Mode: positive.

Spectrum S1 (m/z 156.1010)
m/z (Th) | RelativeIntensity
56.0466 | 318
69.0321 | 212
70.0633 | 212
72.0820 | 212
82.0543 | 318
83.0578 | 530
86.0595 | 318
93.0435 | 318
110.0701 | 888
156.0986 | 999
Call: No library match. No formula scored well. By mass alone: 86.0595 C4H8NO+, 72.0820 C4H10N+. The spectrum may be mixed. It comes off at 6.2 min.

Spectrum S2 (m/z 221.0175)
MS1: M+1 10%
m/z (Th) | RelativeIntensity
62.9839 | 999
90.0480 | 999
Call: The ion is C5H11NaO6P+. May be an in-source fragment. (p = 0.97). It comes off at 6.2 min.

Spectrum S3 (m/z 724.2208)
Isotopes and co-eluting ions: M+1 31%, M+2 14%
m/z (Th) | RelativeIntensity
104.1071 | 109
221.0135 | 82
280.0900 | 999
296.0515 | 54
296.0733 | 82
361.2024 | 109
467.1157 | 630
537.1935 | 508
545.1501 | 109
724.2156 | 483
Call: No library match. Tentative formulas, best first: C36H38NO15+, score 0.13. By mass alone: 104.1071 C5H14NO+. It comes off at 6.2 min.

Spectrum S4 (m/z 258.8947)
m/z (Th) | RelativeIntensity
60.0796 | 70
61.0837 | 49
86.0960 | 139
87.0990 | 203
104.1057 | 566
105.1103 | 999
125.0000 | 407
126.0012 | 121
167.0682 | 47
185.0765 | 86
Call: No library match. No formula scored well. The spectrum may be mixed. It comes off at 6.2 min.

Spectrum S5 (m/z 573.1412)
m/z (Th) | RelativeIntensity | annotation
97.0283 | 470 | C5H5O2+
112.0486 | 270 | 
136.0641 | 488 | 
226.0726 | 135 | 
226.0853 | 135 | 
258.1125 | 270 | 
268.0979 | 202 | 
280.0948 | 270 | 
348.0721 | 202 | 
462.0908 | 999 | 
Call: [M+H]+ of C19H25N8O11P; a weak lead is CpA, Nc1ccn(C2OC(CO)C(OP(=O)(O)OCC3OC(n4cnc5c(N)ncnc54)C(O)C3O)C2O)c(=O)n1 or something close to it. (p = 0.58). It comes off at 6.2 min.
Structure candidates for C19H25N8O11P [M+H]+, most likely first: CpA, Nc1ccn(C2OC(CO)C(OP(=O)(O)OCC3OC(n4cnc5c(N)ncnc54)C(O)C3O)C2O)c(=O)n1: 0.23; Nc1ccn(C2OC(COP(=O)(O)OC3C(O)C(CO)OC3n3cnc4c(N)ncnc43)C(O)C2O)c(=O)n1: 0.12; Nc1ccn(C2OC(COP(=O)(O)OC3C(CO)OC(n4cnc5c(N)ncnc54)C3O)C(O)C2O)c(=O)n1: 0.12; Nc1ccn(C2OC(CO)C(O)C2OP(=O)(O)OCC2OC(n3cnc4c(N)ncnc43)C(O)C2O)c(=O)n1: 0.03; something else: 0.50

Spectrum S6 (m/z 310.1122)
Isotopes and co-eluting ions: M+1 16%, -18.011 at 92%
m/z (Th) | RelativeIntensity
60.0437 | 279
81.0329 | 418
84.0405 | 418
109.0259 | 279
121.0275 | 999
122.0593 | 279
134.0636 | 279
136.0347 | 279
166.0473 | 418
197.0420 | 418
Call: Likely N-acetylneuraminate, CC(=O)NC1C(O)CC(O)(C(=O)O)OC1C(O)C(O)CO or a close isomer (C11H19NO9, [M+H]+). It comes off at 6.3 min.

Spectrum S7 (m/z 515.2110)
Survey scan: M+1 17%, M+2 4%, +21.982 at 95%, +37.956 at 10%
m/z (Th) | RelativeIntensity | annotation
104.1072 | 256 | C5H14NO+
258.1105 | 999 | 
Call: The ion is C16H41N2O12P2+. Likely class: Glycerophospholipids. (p = 0.95). It comes off at 6.3 min.

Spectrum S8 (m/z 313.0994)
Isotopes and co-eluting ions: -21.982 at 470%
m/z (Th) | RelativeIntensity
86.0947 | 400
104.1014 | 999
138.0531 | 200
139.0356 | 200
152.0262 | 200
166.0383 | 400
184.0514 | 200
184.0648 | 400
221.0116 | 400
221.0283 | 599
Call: The ion is C11H18N2NaO7+. Another ion of the same compound would help confirm this. It comes off at 6.3 min.

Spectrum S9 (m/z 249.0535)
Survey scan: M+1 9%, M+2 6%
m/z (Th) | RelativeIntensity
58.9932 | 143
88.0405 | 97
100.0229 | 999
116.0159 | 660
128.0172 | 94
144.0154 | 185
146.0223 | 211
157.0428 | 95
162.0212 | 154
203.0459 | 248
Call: Ion C8H13N2O5S+, likely [M+H]+ of C8H12N2O5S; structure open. It comes off at 6.3 min.

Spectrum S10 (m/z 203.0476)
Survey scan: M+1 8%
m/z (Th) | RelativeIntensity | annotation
57.9851 | 83 | 
58.9921 | 334 | 
70.0622 | 167 | 
70.0728 | 83 | 
86.9901 | 250 | C3H3OS+
88.0207 | 83 | C3H6NS+
100.0215 | 999 | C4H6NS+
116.0114 | 250 | 
144.0120 | 83 | C5H6NO2S+ (loss of C2H5NO)
158.1224 | 83 | 
Call: Ion C7H11N2O3S+, likely [M+H]+ of C7H10N2O3S; structure open. (p = 0.72). It comes off at 6.3 min.
Structure candidates for C7H10N2O3S [M+H]+, most likely first: CC1=NC(C(=O)NCC(=O)O)CS1 (in silico): 0.19; something else: 0.81

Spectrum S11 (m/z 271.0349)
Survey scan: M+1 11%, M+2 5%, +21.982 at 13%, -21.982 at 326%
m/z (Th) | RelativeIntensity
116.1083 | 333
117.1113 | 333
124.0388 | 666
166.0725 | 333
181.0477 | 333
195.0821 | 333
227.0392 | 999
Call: The ion is C8H12N2NaO5S+. Another ion of the same compound would help confirm this. Some main peaks are unassigned, so the spectrum may be mixed. It comes off at 6.3 min.

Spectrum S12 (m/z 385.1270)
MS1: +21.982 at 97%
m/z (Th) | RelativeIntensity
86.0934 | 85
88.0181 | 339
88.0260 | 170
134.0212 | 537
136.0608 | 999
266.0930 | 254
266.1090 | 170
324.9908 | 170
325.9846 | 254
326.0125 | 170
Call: [M+H]+ of C14H20N6O5S, probably S-adenosylhomocysteine, Nc1ncnc2c1ncn2C1OC(CSCCC(N)C(=O)O)C(O)C1O. (p = 0.89). It comes off at 6.3 min.
Structure candidates for C14H20N6O5S [M+H]+, most likely first: S-adenosylhomocysteine, Nc1ncnc2c1ncn2C1OC(CSCCC(N)C(=O)O)C(O)C1O: 0.89; something else: 0.11

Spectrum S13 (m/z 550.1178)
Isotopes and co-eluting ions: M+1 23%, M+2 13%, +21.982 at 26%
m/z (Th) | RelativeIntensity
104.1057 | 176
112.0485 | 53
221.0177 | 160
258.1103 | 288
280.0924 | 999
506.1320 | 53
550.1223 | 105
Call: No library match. Tentative formulas, best first: C16H30N3O14P2+, score 0.34. By mass alone: 104.1057 C5H14NO+. Possible markers: 104.1057 (choline). It comes off at 6.3 min.

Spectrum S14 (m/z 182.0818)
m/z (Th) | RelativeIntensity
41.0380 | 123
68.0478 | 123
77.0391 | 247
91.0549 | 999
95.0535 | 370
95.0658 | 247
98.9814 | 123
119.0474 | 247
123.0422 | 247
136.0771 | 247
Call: The ion is C9H12NO3+. This scan alone may not settle the call. It comes off at 6.3 min.

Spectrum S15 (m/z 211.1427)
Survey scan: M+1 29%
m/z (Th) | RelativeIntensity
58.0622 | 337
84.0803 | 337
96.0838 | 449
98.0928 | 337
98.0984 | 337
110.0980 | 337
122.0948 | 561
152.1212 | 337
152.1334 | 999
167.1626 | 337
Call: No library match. No formula scored well. By mass alone: 84.0803 C5H10N+. Possible markers: 84.0803 (lysine or pipecolate immonium). It comes off at 6.3 min.

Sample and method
Source: Homo sapiens
MS platform: ABI Sciex 6600 TripleTOF
Genotype: wild type
Strain: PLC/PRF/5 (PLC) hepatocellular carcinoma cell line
Material: Cultured cells
This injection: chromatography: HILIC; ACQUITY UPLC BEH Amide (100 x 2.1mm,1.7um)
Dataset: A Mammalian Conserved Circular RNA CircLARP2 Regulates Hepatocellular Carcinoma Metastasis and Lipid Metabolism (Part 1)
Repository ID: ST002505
